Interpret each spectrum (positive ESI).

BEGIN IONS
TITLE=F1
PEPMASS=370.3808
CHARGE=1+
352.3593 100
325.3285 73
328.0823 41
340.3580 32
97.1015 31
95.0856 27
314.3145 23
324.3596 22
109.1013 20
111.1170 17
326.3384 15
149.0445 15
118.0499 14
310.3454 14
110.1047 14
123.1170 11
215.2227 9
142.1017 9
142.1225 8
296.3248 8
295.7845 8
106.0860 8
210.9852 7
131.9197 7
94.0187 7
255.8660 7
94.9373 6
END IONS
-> Tentative composition C22H48N3O+. This scan alone may not settle the call. Elutes at 38.6 min.

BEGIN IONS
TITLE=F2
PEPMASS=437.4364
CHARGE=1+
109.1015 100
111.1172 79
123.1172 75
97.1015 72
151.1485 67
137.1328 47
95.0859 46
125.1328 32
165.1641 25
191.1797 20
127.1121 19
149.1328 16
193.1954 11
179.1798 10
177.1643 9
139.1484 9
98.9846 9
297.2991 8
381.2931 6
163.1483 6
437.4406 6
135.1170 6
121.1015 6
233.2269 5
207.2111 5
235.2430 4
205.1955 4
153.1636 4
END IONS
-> C29H57O2+; most likely C29H56O2 as [M+H]+. No structure assigned. Elutes at 38.8 min.
Peak formulas, by exact mass: 437.4406: C29H57O2+ (precursor) | 235.2430: C17H31+ | 233.2269: C17H29+ | 207.2111: C15H27+ | 193.1954: C14H25+ | 191.1797: C14H23+ | 179.1798: C13H23+ | 177.1643: C13H21+ | 165.1641: C12H21+ | 163.1483: C12H19+ | 151.1485: C11H19+ | 149.1328: C11H17+ | 139.1484: C10H19+ | 137.1328: C10H17+ | 135.1170: C10H15+ | 127.1121: C8H15O+ | 125.1328: C9H17+ | 123.1172: C9H15+ | 121.1015: C9H13+ | 111.1172: C8H15+ | 109.1015: C8H13+ | 97.1015: C7H13+ | 95.0859: C7H11+

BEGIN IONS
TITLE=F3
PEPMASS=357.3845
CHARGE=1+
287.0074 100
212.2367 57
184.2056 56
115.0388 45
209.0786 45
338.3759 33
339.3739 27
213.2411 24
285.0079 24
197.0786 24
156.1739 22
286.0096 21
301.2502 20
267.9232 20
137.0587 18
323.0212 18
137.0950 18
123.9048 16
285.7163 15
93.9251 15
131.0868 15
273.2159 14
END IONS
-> Precursor loses H2O to 339.3739. By mass alone: 156.1739 C10H22N+. Formula: undetermined. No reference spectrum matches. Elutes at 39.0 min.

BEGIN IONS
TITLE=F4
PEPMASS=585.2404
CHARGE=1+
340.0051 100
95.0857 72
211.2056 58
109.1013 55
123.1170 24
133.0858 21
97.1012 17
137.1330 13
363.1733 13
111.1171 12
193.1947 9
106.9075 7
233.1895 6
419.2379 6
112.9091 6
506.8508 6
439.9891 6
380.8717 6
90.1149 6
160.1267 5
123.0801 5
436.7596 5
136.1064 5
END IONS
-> By mass alone: 137.1330 C10H17+, 123.1170 C9H15+, 111.1171 C8H15+, 109.1013 C8H13+, 97.1012 C7H13+, 95.0857 C7H11+. Formula: undetermined. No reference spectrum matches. Elutes at 39.0 min.

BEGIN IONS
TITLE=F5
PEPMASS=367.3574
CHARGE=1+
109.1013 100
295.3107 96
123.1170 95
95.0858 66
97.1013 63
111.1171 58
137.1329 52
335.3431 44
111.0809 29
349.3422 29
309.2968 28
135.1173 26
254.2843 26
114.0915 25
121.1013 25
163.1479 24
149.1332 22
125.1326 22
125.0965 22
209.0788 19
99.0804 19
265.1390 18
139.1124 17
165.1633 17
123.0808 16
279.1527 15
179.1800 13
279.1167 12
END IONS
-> C24H47O2+; most likely C24H46O2 as [M+H]+. No structure assigned. This scan alone may not settle the call. Elutes at 39.1 min.
Peak formulas, by exact mass: 179.1800: C13H23+ (C11H24O2 lost) | 165.1633: C12H21+ | 163.1479: C12H19+ | 149.1332: C11H17+ | 139.1124: C9H15O+ | 137.1329: C10H17+ | 135.1173: C10H15+ | 125.1326: C9H17+ | 125.0965: C8H13O+ | 123.1170: C9H15+ | 123.0808: C8H11O+ | 121.1013: C9H13+ | 111.1171: C8H15+ | 111.0809: C7H11O+ | 109.1013: C8H13+ | 99.0804: C6H11O+ | 97.1013: C7H13+ | 95.0858: C7H11+

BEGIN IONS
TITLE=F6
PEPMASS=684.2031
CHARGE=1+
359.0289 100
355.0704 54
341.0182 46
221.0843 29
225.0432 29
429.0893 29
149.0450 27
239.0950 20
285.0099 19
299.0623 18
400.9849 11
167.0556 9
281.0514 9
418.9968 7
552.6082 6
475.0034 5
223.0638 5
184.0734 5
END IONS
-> Reads as siloxane background ion. Elutes at 39.3 min.

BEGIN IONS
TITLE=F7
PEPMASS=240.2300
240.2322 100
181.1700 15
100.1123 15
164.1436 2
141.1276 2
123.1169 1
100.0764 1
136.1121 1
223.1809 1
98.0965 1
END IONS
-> Tentative composition C15H30NO+. Elutes at 39.4 min.

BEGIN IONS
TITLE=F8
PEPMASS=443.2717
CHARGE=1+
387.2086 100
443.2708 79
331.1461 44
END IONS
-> Tentative composition C27H40O3P+. Class: Benzene and substituted derivatives. Elutes at 39.5 min.
Peak formulas, by exact mass: 443.2708: C27H40O3P+ (precursor) | 387.2086: C23H32O3P+ (C4H8 lost) | 331.1461: C19H24O3P+ (C8H16 lost)

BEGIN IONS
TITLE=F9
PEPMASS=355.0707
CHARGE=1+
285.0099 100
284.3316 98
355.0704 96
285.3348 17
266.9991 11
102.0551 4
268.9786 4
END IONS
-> Reads as siloxane background ion. Elutes at 39.7 min.

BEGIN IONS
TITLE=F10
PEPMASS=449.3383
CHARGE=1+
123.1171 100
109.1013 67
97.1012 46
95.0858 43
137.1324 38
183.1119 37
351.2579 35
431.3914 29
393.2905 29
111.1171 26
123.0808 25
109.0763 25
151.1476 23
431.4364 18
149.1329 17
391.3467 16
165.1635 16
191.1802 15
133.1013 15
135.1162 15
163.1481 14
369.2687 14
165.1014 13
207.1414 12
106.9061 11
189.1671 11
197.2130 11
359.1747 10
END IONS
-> By mass alone: 149.1329 C11H17+, 123.1171 C9H15+, 111.1171 C8H15+, 109.1013 C8H13+, 109.0763 C6H9N2+, 97.1012 C7H13+, 95.0858 C7H11+. Ranked ion formulas (unconfirmed): C26H45N2O4+, score 0.26. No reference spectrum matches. Elutes at 39.7 min.

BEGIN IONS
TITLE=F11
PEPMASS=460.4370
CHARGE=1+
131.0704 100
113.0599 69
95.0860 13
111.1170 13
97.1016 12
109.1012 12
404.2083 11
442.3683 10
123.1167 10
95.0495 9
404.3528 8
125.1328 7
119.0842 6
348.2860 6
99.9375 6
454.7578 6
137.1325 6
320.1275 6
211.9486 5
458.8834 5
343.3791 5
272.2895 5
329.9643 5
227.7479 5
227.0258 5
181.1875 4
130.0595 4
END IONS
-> By mass alone: 125.1328 C9H17+, 111.1170 C8H15+, 97.1016 C7H13+, 95.0860 C7H11+. Ranked ion formulas (unconfirmed): C27H58NO4+, score 0.29. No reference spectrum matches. Elutes at 39.8 min.

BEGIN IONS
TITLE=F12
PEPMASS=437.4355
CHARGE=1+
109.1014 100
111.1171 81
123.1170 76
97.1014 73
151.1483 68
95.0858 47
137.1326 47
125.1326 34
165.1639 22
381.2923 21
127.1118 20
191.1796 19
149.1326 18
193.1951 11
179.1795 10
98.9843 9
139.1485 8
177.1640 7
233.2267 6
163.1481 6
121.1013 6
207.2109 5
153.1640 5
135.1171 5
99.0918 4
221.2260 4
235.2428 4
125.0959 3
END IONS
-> C29H57O2+; most likely C29H56O2 as [M+H]+. No structure assigned. Elutes at 39.9 min.
Peak formulas, by exact mass: 233.2267: C17H29+ | 207.2109: C15H27+ | 193.1951: C14H25+ | 191.1796: C14H23+ | 179.1795: C13H23+ | 177.1640: C13H21+ | 165.1639: C12H21+ | 163.1481: C12H19+ | 153.1640: C11H21+ | 151.1483: C11H19+ | 149.1326: C11H17+ | 139.1485: C10H19+ | 137.1326: C10H17+ | 135.1171: C10H15+ | 127.1118: C8H15O+ | 125.1326: C9H17+ | 123.1170: C9H15+ | 121.1013: C9H13+ | 111.1171: C8H15+ | 109.1014: C8H13+ | 97.1014: C7H13+ | 95.0858: C7H11+

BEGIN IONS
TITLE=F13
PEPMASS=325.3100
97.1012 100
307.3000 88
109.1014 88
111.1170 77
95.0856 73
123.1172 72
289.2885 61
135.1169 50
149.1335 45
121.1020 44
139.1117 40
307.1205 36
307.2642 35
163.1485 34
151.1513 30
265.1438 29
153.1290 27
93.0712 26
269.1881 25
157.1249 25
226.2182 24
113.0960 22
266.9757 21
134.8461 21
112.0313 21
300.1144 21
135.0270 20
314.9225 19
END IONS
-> C21H41O2+; most likely C21H40O2 as [M+H]+. No structure assigned. Elutes at 40.0 min.
Peak formulas, by exact mass: 307.3000: C21H39O+ (H2O lost) | 289.2885: C21H37+ (2 H2O lost) | 163.1485: C12H19+ (C9H22O2 lost) | 153.1290: C10H17O+ (C11H24O lost) | 149.1335: C11H17+ (C10H24O2 lost) | 139.1117: C9H15O+ (C12H26O lost) | 135.1169: C10H15+ (C11H26O2 lost) | 123.1172: C9H15+ | 121.1020: C9H13+ | 113.0960: C7H13O+ | 111.1170: C8H15+ | 109.1014: C8H13+ | 97.1012: C7H13+ | 95.0856: C7H11+ | 93.0712: C7H9+

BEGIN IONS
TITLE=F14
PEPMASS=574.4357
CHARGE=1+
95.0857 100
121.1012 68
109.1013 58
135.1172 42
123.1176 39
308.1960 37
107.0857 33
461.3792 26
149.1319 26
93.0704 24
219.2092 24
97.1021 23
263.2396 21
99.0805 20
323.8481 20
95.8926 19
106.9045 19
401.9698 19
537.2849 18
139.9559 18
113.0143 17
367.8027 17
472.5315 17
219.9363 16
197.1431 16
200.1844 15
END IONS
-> By mass alone: 135.1172 C10H15+, 123.1176 C9H15+, 107.0857 C8H11+, 97.1021 C7H13+, 95.0857 C7H11+, 93.0704 C7H9+. Formula: undetermined. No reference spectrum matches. Elutes at 40.1 min.

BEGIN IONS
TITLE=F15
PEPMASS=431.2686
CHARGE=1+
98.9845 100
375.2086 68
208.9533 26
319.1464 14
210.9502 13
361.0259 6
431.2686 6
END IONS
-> Tentative composition C28H35N2O2+. This scan alone may not settle the call. Elutes at 40.2 min.

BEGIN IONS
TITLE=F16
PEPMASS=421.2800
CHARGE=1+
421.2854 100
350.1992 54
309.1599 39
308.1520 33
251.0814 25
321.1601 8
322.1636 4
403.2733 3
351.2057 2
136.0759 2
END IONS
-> C27H37N2O2+; most likely C27H36N2O2 as [M+H]+. No structure assigned. Class: Anthracenes. Elutes at 40.3 min.
Peak formulas, by exact mass: 421.2854: C27H37N2O2+ (precursor) | 403.2733: C27H35N2O+ (H2O lost) | 351.2057: C22H27N2O2+ (C5H10 lost) | 321.1601: C20H21N2O2+ (C7H16 lost) | 309.1599: C19H21N2O2+ (C8H16 lost) | 251.0814: C15H11N2O2+ (C12H26 lost)
Structure candidates for C27H36N2O2 [M+H]+, most likely first: CCCCCCCCNc1ccc(NCCCCC)c2c1C(=O)c1ccccc1C2=O (in silico) 0.16 | CCCCC(CC)CNc1ccc(NCCC(C)C)c2c1C(=O)c1ccccc1C2=O 0.12 | none of these 0.72

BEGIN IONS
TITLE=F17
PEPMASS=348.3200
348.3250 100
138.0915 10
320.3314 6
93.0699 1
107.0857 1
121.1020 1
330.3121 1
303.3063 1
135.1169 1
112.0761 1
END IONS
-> By mass alone: 121.1020 C9H13+, 107.0857 C8H11+. Formula: undetermined. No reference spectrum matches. Elutes at 40.4 min.

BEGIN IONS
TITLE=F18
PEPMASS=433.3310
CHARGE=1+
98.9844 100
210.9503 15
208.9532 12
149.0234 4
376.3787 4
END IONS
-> Tentative composition C27H45O4+. This scan alone may not settle the call. Some main peaks are unassigned, so the spectrum may be mixed. Elutes at 40.6 min.

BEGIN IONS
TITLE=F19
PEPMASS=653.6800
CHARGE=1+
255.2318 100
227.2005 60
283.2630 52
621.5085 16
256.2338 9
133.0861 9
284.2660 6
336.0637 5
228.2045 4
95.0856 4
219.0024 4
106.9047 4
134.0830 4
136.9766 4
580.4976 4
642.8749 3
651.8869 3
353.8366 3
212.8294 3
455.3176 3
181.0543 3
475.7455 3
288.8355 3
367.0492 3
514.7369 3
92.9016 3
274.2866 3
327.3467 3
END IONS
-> Ranked ion formulas (unconfirmed): C43H89O3+, score 0.38. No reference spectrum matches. Elutes at 40.7 min.

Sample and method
Source: Homo sapiens
MS platform: LTQ Orbitrap Velos
Preparation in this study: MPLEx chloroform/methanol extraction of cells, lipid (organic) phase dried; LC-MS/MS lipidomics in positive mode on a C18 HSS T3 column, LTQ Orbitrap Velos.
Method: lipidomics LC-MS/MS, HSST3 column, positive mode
Treatment: icMERS-CoV infection
Time: 12 h
Material: primary lung fibroblasts
Study: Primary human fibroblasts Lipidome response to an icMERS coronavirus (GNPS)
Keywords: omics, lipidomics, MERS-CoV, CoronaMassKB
